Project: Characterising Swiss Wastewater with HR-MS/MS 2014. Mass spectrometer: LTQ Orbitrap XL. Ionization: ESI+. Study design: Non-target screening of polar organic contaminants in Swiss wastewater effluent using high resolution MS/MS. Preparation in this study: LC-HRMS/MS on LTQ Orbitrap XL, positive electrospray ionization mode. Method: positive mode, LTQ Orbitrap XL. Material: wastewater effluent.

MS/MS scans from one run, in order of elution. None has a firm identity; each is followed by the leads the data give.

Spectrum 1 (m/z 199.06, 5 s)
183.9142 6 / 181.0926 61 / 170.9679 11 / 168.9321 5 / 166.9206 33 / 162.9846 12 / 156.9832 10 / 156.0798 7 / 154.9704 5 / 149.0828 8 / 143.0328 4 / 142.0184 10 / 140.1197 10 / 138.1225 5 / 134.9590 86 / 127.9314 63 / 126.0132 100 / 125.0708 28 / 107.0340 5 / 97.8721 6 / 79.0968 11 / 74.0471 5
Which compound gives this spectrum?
Unknown.

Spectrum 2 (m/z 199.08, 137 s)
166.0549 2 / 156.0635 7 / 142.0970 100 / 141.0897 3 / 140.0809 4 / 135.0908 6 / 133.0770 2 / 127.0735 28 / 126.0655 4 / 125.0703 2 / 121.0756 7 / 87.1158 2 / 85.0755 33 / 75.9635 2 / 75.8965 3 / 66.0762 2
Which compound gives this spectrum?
No confident match or formula.

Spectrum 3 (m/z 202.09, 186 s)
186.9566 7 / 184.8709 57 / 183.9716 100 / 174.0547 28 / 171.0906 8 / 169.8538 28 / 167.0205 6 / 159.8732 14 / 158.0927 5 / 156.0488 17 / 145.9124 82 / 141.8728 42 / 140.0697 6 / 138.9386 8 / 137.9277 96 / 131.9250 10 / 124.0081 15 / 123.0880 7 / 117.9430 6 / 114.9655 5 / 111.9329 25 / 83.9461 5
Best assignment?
No annotation.

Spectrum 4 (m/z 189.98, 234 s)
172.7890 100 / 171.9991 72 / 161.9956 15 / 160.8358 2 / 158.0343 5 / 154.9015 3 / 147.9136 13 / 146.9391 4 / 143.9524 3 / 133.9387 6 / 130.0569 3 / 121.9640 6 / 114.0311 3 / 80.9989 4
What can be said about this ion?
Likely inorganic or metal-containing ion. (p = 0.65)

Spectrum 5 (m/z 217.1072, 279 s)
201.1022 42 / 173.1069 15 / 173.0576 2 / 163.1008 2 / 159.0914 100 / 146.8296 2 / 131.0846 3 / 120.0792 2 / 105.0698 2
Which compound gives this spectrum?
Unassigned.

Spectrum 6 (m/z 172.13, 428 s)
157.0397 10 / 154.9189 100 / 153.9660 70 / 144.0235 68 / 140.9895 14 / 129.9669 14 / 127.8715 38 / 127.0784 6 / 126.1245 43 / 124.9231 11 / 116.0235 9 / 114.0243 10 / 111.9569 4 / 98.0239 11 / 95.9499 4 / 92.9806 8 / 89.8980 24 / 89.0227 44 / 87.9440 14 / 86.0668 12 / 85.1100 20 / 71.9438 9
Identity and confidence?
Not annotated.

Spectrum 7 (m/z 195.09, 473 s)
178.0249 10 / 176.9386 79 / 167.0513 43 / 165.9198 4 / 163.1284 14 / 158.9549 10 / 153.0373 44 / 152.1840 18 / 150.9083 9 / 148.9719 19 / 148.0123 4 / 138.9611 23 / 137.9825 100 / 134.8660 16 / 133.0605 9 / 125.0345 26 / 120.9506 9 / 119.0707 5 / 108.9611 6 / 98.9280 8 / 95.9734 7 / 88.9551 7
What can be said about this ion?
No annotation.

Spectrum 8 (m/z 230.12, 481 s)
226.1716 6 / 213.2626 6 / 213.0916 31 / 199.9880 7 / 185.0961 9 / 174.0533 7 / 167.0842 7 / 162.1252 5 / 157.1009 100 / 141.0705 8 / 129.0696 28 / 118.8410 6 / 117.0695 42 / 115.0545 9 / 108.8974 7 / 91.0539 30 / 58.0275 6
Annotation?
Not annotated.
